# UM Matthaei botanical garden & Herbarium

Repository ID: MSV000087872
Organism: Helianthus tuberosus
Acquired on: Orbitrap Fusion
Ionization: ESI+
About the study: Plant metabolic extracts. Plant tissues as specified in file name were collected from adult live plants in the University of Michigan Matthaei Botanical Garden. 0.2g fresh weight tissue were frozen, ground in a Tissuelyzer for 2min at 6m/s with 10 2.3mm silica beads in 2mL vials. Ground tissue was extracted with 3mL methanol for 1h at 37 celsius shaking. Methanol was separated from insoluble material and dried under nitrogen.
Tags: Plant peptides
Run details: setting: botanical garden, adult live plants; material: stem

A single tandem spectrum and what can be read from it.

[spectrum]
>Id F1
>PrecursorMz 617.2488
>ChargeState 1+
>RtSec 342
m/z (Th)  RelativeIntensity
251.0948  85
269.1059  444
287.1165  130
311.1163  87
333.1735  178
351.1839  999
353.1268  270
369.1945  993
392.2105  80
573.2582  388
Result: Mass differences fit CO2 to 573.2582. Formula candidates: C26H41N4O11S+ (score 0.13, explains 98%). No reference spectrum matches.
